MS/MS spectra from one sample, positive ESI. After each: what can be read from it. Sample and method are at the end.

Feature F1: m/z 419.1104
* 132.0808[15]
* 153.0547[5] (C8H9O3+)
* 165.0547[38] (C9H9O3+)
* 187.0365[17] (C9H8NaO3+)
* 191.1068[12] (C12H15O2+)
* 205.0472[4] (C9H10NaO4+)
* 211.0366[23] (C11H8NaO3+)
* 219.0650[7] (C12H11O4+)
* 255.0625[29] (C13H12NaO4+ loss of C9H8O3)
* 259.1436[5]
* 327.9722[10]
* 342.9951[25]
* 379.1754[17]
* 419.1101[100] (C22H20NaO7+ (precursor))
What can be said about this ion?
[M+Na]+ of C22H20O7; a weak lead is CC=CC1=CC2=CC(=O)C(C)(OC(=O)c3c(C)cc(O)cc3OC)C(=O)C2=CO1 or something close to it. Confidence 0.57. Retention time: 386 s.
Chance of each structure for C22H20O7 [M+Na]+: CC=CC1=CC2=CC(=O)C(C)(OC(=O)c3c(C)cc(O)cc3OC)C(=O)C2=CO1 (32%); none of these (68%)

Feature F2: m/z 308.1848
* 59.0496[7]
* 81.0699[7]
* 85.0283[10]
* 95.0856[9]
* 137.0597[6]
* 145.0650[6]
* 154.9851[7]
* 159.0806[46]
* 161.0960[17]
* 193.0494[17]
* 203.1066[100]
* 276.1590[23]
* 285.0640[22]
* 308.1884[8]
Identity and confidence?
Neutral losses: CH4O to 276.1590. Ranked ion formulas (unconfirmed): C17H26NO4+ (86% of fragment height). Under C17H26NO4+: fragment formulas: 276.1590 C16H22NO3+, 203.1066 C13H15O2+, 193.0494 C10H9O4+, 161.0960 C11H13O+, 159.0806 C11H11O+, 145.0650 C10H9O+, 137.0597 C8H9O2+, 95.0856 C7H11+, 85.0283 C4H5O2+, 81.0699 C6H9+, 59.0496 C3H7O+. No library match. Retention time: 386 s.

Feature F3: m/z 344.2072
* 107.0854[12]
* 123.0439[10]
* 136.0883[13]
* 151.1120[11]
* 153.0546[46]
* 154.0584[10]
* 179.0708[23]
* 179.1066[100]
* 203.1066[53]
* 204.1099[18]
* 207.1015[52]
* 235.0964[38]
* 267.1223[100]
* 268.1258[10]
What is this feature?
Small ions: 151.1120 C10H15O+, 107.0854 C8H11+. Ranked ion formulas (unconfirmed): C17H30NO6+ (64% of fragment height). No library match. Retention time: 386 s.

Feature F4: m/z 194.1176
* 58.0656[7] (C3H8N+ loss of C8H8O2)
* 93.0699[3]
* 107.0855[3]
* 135.0441[26] (C8H7O2+ loss of C3H9N)
* 135.1167[9] (C10H15+ loss of CHNO2)
* 152.1070[100] (C9H14NO+ loss of C2H2O)
* 153.1106[6]
* 175.1483[4]
* 180.1018[69] (C10H14NO2+ loss of CH2)
* 181.0335[4]
* 181.1058[4]
* 194.1175[85] (C11H16NO2+ (precursor))
Which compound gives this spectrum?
Ion formula probably C11H16NO2+. Confidence 0.74. Retention time: 387 s.

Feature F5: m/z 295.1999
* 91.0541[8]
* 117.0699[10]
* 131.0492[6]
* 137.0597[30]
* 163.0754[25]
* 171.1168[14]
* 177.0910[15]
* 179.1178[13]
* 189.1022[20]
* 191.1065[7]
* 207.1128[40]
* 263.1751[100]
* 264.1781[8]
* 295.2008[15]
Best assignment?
Ranked ion formulas (unconfirmed): C16H27N2O3+ (90% of fragment height). The first would be C16H26N2O3 as [M+H]+. Under C16H27N2O3+: fragments: 263.1751 C15H23N2O2+, 207.1128 C11H15N2O2+, 191.1065 C12H15O2+, 179.1178 C10H15N2O+, 177.0910 C11H13O2+, 171.1168 C13H15+, 163.0754 C10H11O2+, 137.0597 C8H9O2+, 131.0492 C9H7O+, 117.0699 C9H9+, 91.0541 C7H7+. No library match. Retention time: 388 s.

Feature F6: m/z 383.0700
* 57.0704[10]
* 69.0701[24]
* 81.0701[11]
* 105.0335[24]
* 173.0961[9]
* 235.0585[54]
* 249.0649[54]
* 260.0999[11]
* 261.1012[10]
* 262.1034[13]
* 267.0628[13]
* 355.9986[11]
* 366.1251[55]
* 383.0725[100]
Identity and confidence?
Small ions: 81.0701 C6H9+, 69.0701 C5H9+, 57.0704 C4H9+. No confident formula. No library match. Retention time: 389 s.

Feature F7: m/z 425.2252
* 101.0599[1] (C5H9O2+)
* 113.0210[4] (C3H6NaO3+)
* 164.0681[3] (C7H11NNaO2+)
* 212.0893[31] (C8H15NNaO4+)
* 213.0926[2]
* 236.1256[4] (C11H19NNaO3+ loss of C8H15NO4)
* 269.0800[1]
* 326.1570[1] (C14H25NNaO6+ loss of C5H9NO)
* 353.2062[1]
* 425.2256[100] (C19H34N2NaO7+ (precursor))
Annotation?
Ion formula probably C19H34N2NaO7+. Confidence 0.51. Retention time: 391 s.

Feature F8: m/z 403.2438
* 72.0811[44] (C4H10N+)
* 132.1019[7] (C6H14NO2+)
* 144.1020[100] (C7H14NO2+)
* 145.1056[4]
* 172.0969[18] (C8H14NO3+)
* 172.1332[17] (C9H18NO2+)
* 186.1489[4]
* 200.1282[3]
* 232.1543[10] (C11H22NO4+ loss of C8H13NO3)
* 272.1491[3]
* 343.2228[6] (C17H31N2O5+ loss of C2H4O2)
Identity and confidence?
Ion formula probably C19H35N2O7+. Confidence 0.60. Retention time: 391 s.

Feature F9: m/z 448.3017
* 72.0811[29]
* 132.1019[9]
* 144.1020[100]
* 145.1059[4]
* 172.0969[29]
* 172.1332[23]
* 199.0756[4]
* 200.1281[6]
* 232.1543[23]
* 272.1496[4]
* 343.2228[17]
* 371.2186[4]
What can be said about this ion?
Small ions: 144.1020 C7H14NO2+, 72.0811 C4H10N+. Ranked ion formulas (unconfirmed): C21H42N3O7+ (90% of fragment height). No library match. Retention time: 392 s.

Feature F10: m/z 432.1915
* 69.0702[31] (C5H9+)
* 120.0444[15] (C7H6NO+)
* 130.0651[37] (C9H8N+)
* 144.0807[9] (C10H10N+)
* 172.0757[14] (C11H10NO+)
* 174.0913[13] (C11H12NO+)
* 187.0501[27] (C10H7N2O2+)
* 277.0962[8] (C17H13N2O2+ loss of C8H13NO2)
* 304.1074[100] (C18H14N3O2+ loss of C7H12O2)
* 305.0875[27]
* 316.1075[9] (C19H14N3O2+ loss of C6H12O2)
* 346.1187[37] (C20H16N3O3+ loss of C5H10O)
* 347.1008[21] (C20H15N2O4+ loss of C5H11N)
* 432.1916[27] (C25H26N3O4+ (precursor))
Best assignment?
[M+H]+ of C25H25N3O4; best candidate, uncertain: Asterrelenin, C=CC(C)(C)C12CC3(O)C(=O)Nc4ccccc4C(=O)N3C1N(C(C)=O)c1ccccc12. Class: Indoles and derivatives. Confidence 0.63. Retention time: 393 s.
Chance of each structure for C25H25N3O4 [M+H]+: Asterrelenin, C=CC(C)(C)C12CC3(O)C(=O)Nc4ccccc4C(=O)N3C1N(C(C)=O)c1ccccc12 (63%); LL-S490beta, C=CC(C)(C)C12CC3C(=O)Nc4ccccc4C(=O)N3C1N(OC(C)=O)c1ccccc12 (3%); none of these (34%)

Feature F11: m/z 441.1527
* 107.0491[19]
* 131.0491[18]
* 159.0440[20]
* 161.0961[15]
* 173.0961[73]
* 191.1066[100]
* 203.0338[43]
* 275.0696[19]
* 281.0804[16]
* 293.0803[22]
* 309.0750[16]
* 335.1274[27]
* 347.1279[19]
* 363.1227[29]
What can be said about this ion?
Probably not a sample metabolite as such: calcium adduct ion, CaC16H30N2O8Na+. Confidence 0.59. Retention time: 393 s.

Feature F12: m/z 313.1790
* 91.0542[13] (C7H7+)
* 105.0699[6] (C8H9+)
* 117.0699[8] (C9H9+ loss of C11H16O3)
* 129.0699[11] (C10H9+ loss of C10H16O3)
* 131.0491[26] (C9H7O+ loss of C11H18O2)
* 131.0855[5] (C10H11+ loss of C10H14O3)
* 137.0597[100] (C8H9O2+ loss of C12H16O)
* 138.0630[5]
* 143.0855[4]
* 163.0754[28] (C10H11O2+ loss of C10H14O)
* 171.1168[26] (C13H15+ loss of C7H10O3)
* 177.0909[6] (C11H13O2+ loss of C9H12O)
* 269.0804[17]
* 282.0882[4]
What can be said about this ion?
[M+H-H2O]+ of C20H26O4; best candidate, uncertain: 1-(4-hydroxy-3-methoxyphenyl)-7-phenylheptane-3,5-diol, COc1cc(CCC(O)CC(O)CCc2ccccc2)ccc1O. Confidence 0.68. Retention time: 393 s.
Chance of each structure: 1-(4-hydroxy-3-methoxyphenyl)-7-phenylheptane-3,5-diol, COc1cc(CCC(O)CC(O)CCc2ccccc2)ccc1O as [M+H-H2O]+ (68%); Yakuchinone-A, COc1cc(CCC(=O)CCCCc2ccccc2)ccc1O as [M+H]+ (10%); 7-(4-hydroxy-3-methoxyphenyl)-1-phenylheptan-3-one, COc1cc(CCCCC(=O)CCc2ccccc2)ccc1O as [M+H]+ (4%); none of these (18%)

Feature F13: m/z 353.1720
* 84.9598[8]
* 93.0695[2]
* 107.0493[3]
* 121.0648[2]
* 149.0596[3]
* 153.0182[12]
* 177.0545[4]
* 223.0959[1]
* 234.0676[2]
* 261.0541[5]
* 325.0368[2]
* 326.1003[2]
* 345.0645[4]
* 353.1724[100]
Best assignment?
Composition C20H26NaO4+; not identified further. Another ion of the same compound would help confirm this. Retention time: 394 s.

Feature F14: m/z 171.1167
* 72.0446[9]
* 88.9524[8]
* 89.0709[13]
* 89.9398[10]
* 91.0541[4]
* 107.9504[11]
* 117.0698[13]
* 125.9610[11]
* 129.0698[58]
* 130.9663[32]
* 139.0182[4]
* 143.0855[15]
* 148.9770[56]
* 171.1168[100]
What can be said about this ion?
Ion formula probably C13H15+. The call may need more than this one scan. Retention time: 396 s.

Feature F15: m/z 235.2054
* 81.0700[61] (C6H9+ loss of C10H18O)
* 95.0855[79] (C7H11+ loss of C9H16O)
* 99.9870[39]
* 107.0854[36] (C8H11+ loss of C8H16O)
* 109.1011[37] (C8H13+ loss of C8H14O)
* 119.0856[36] (C9H11+ loss of C7H16O)
* 121.1012[53] (C9H13+ loss of C7H14O)
* 133.1011[40] (C10H13+ loss of C6H14O)
* 135.1170[49] (C10H15+ loss of C6H12O)
* 147.1170[35] (C11H15+ loss of C5H12O)
* 172.0282[43]
* 181.0334[89]
* 217.1950[74] (C16H25+ loss of H2O)
* 235.2053[100] (C16H27O+ (precursor))
Which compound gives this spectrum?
Composition C16H27O+; not identified further. Confidence 0.99. Retention time: 396 s.

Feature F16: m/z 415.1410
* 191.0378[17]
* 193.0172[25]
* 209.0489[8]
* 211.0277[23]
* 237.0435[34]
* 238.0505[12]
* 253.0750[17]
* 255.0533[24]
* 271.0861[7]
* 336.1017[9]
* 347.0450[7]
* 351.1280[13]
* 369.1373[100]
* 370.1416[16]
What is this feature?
Neutral losses: CH2O2 to 369.1373. Ranked ion formulas (unconfirmed): C19H27O8S+ (88% of fragment height). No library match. Retention time: 402 s.

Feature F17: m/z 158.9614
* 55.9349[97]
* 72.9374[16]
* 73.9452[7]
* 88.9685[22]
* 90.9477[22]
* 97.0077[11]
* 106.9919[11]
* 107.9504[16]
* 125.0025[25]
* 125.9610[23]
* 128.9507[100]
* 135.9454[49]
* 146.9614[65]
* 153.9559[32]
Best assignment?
Reads as inorganic or metal-containing ion. Confidence 0.80. Retention time: 403 s.

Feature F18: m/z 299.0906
* 153.0182[4] (C7H5O4+ loss of C10H10O)
* 271.0599[3]
* 284.0347[4]
* 284.0674[87] (C16H12O5+•)
* 285.0706[8]
* 299.0907[100] (C17H15O5+ (precursor))
Annotation?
Ion formula probably C17H15O5+. This scan alone may not settle the call. Confidence 0.73. Retention time: 405 s.
Chance of each structure for C17H14O5 [M+H]+: Apigenin dimethyl ether, COc1ccc(-c2cc(=O)c3c(O)cc(OC)cc3o2)cc1 (17%); Alfalone, COc1ccc(-c2coc3cc(OC)c(O)cc3c2=O)cc1 (3%); Afrormosin, COc1ccc(-c2coc3cc(O)c(OC)cc3c2=O)cc1 (3%); COc1ccc(-c2coc3cc(OC)cc(O)c3c2=O)cc1 (3%); none of these (74%)

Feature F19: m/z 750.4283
* 57.0704[24] (C4H9+)
* 69.0703[29] (C5H9+)
* 70.0654[32] (C4H8N+)
* 74.0603[63] (C3H8NO+)
* 81.0700[52] (C6H9+)
* 93.0698[27] (C7H9+)
* 95.0854[50] (C7H11+)
* 107.0855[29] (C8H11+)
* 109.1012[29] (C8H13+)
* 127.0388[81] (C6H7O3+)
* 186.1490[30] (C10H20NO2+)
* 187.0602[96] (C8H11O5+)
* 334.3099[100] (C22H40NO+)
* 352.3210[71] (C22H42NO2+)
Which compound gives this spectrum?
Ion formula probably C36H64NO15+. Confidence 0.70. Retention time: 407 s.

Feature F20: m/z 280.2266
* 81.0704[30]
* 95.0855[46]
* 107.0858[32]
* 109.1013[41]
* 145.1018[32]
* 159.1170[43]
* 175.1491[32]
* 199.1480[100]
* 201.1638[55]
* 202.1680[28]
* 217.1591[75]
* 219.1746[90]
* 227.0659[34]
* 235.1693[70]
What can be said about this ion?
Neutral losses: C2H7N to 235.1693. Ranked ion formulas (unconfirmed): C17H30NO2+ (78% of fragment height). The first would be C17H29NO2 as [M+H]+. Under C17H30NO2+: fragment formulas: 235.1693 C15H23O2+, 219.1746 C15H23O+, 217.1591 C15H21O+, 201.1638 C15H21+, 199.1480 C15H19+, 175.1491 C13H19+, 145.1018 C11H13+, 109.1013 C8H13+, 107.0858 C8H11+, 95.0855 C7H11+, 81.0704 C6H9+. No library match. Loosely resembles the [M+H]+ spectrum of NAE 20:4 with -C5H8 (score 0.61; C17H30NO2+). Retention time: 409 s.

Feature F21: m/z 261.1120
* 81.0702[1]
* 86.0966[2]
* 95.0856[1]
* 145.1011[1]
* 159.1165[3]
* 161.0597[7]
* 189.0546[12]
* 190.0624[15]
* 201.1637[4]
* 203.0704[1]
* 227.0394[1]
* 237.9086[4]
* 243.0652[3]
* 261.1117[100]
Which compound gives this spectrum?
Small ions: 159.1165 C12H15+, 145.1011 C11H13+, 95.0856 C7H11+, 86.0966 C5H12N+, 81.0702 C6H9+. Possible markers: 86.0966 (leucine or isoleucine immonium). No confident formula. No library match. Retention time: 411 s.

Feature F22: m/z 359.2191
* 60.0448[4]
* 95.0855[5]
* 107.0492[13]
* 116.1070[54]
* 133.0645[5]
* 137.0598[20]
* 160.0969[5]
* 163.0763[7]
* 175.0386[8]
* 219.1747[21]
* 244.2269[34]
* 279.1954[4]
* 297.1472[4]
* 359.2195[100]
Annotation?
Composition C20H32NaO4+; not identified further. Another ion of the same compound would help confirm this. Retention time: 414 s.

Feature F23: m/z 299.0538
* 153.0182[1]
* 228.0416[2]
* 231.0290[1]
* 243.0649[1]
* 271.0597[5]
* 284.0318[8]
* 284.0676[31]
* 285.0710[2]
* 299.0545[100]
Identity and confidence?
Ion formula probably C16H11O6+. Retention time: 416 s.

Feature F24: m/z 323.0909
* 137.0599[3]
* 277.0851[12] (C18H13O3+ loss of CH2O2)
* 287.0695[13] (C19H11O3+ loss of 2 H2O)
* 305.0800[100] (C19H13O4+ loss of H2O)
* 306.0835[12]
* 323.0910[29] (C19H15O5+ (precursor))
Which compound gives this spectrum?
Likely Tetrangomycin, CC1(O)CC(=O)c2c(ccc3c2C(=O)c2cccc(O)c2C3=O)C1 or a close isomer (C19H14O5, [M+H]+). Confidence 0.72. Retention time: 418 s.
Chance of each structure for C19H14O5 [M+H]+: 1-acetyl-4-hydroxy-2-(2-oxopropyl)anthracene-9,10-dione, CC(=O)Cc1cc(O)c2c(c1C(C)=O)C(=O)c1ccccc1C2=O (17%); Tetrangomycin, CC1(O)CC(=O)c2c(ccc3c2C(=O)c2cccc(O)c2C3=O)C1 (16%); CC1(O)CCc2c(ccc3c2C(=O)c2cccc(O)c2C3=O)C1=O (12%); O=C1c2ccc3c(c2C(=O)c2cccc(O)c21)C(=O)CC(CO)C3 (5%); none of these (50%)

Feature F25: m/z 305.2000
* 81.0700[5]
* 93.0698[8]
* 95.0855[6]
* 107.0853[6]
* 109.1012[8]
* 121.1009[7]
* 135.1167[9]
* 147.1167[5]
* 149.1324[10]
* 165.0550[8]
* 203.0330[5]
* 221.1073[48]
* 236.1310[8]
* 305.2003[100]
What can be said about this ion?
Small ions: 149.1324 C11H17+, 147.1167 C11H15+, 135.1167 C10H15+, 121.1009 C9H13+, 109.1012 C8H13+, 107.0853 C8H11+, 95.0855 C7H11+, 93.0698 C7H9+, 81.0700 C6H9+. Ranked ion formulas (unconfirmed): C21H25N2+ (72% of fragment height). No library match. Retention time: 418 s.

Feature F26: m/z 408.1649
* 271.0595[8]
* 272.0674[34] (C15H12O5+•)
* 273.0714[3]
* 287.0907[62] (C16H15O5+ loss of C4H11NO3)
* 288.0940[6]
* 299.0543[100]
* 300.0576[10]
* 331.0808[47] (C17H15O7+ loss of C3H11NO)
* 332.0839[5]
Best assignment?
Likely formula C20H22O8 ([M+NH4]+, ion C20H26NO8+). Class: Benzene and substituted derivatives. Confidence 0.98. Retention time: 420 s.
Chance of each structure for C20H22O8 [M+NH4]+: CCCOC(=O)c1c(O)cc(C)cc1Oc1c(OC)cc(O)cc1C(=O)OC (in silico) (20%); none of these (80%)

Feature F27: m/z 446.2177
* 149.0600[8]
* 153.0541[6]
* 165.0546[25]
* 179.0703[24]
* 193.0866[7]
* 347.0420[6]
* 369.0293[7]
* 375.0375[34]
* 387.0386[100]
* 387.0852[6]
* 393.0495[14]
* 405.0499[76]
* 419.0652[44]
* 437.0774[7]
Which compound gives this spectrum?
Composition C24H32NO7+; not identified further. Another ion of the same compound would help confirm this. Some main peaks are unassigned, so the spectrum may be mixed. Retention time: 421 s.

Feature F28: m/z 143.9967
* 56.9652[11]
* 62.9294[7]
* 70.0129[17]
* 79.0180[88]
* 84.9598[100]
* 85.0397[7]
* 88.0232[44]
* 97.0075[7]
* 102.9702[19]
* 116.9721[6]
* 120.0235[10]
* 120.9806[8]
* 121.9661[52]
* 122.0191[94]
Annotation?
Small ions: 79.0180 C5H3O+. No confident formula. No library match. Retention time: 422 s.

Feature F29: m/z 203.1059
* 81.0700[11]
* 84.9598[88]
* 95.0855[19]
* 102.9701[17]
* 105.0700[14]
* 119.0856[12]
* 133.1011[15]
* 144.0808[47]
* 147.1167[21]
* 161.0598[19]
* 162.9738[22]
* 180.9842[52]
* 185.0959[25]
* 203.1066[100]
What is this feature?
Ion formula probably C13H15O2+. The call may need more than this one scan. Retention time: 422 s.

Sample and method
Instrument: Q-Exactive plus
Sample: run type: standard; material: NIH standard mixture; method: MS1 resolution 17K, TOP8; dose: concentration level 1
Study: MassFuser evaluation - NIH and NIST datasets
